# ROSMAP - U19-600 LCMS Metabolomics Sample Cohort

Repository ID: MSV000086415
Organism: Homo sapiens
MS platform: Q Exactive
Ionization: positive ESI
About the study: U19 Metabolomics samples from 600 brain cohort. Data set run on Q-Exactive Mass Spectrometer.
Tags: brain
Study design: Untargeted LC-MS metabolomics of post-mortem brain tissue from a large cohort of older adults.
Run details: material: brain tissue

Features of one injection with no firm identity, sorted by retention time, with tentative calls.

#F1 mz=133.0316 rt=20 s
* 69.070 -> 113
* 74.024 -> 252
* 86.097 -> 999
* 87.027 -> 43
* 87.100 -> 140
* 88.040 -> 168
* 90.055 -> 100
No annotation.

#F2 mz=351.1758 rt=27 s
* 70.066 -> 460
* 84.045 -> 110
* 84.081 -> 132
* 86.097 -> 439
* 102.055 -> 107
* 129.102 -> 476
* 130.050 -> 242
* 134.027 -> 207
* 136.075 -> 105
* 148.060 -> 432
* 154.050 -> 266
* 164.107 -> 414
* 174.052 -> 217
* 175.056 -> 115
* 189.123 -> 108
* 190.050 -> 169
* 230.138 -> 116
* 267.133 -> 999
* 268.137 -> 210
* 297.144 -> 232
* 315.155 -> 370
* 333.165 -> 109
Ion formula probably C14H27N2O8+.
Fragment ions: 70.066 = C4H8N+ | 84.045 = C4H6NO+ | 84.081 = C5H10N+ | 86.097 = C5H12N+ | 102.055 = C4H8NO2+ | 129.102 = C6H13N2O+ | 130.050 = C5H8NO3+ | 136.075 = C8H10NO+ | 148.060 = C5H10NO4+ | 154.050 = C7H8NO3+ | 164.107 = C10H14NO+ | 189.123 = C8H17N2O3+ | 190.050 = C10H8NO3+ | 230.138 = C11H20NO4+ | 267.133 = C13H19N2O4+ (CH8O4 lost) | 297.144 = C14H21N2O5+ (3 H2O lost) | 315.155 = C14H23N2O6+ (2 H2O lost) | 333.165 = C14H25N2O7+ (H2O lost)

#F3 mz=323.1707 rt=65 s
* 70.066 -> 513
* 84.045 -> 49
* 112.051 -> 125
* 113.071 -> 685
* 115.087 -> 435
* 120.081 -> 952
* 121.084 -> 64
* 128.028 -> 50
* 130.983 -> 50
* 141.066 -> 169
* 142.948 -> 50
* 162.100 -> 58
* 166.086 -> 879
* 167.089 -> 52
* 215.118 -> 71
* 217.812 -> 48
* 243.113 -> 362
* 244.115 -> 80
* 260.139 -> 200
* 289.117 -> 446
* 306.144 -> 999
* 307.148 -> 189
Likely formula C15H22N4O4 ([M+H]+, ion C15H23N4O4+).
Fragment ions: 70.066 = C4H8N+ | 84.045 = C4H6NO+ | 112.051 = C4H6N3O+ | 113.071 = C5H9N2O+ | 115.087 = C5H11N2O+ | 120.081 = C8H10N+ | 141.066 = C6H9N2O2+ | 166.086 = C9H12NO2+ | 215.118 = C13H15N2O+ | 243.113 = C14H15N2O2+ (CH8N2O2 lost) | 260.139 = C14H18N3O2+ (CH5NO2 lost)
Chance of each structure for C15H22N4O4 [M+H]+: 0.21 NC(=O)NCCCC(N)C(=O)NC(Cc1ccccc1)C(=O)O (in silico) | 0.79 other
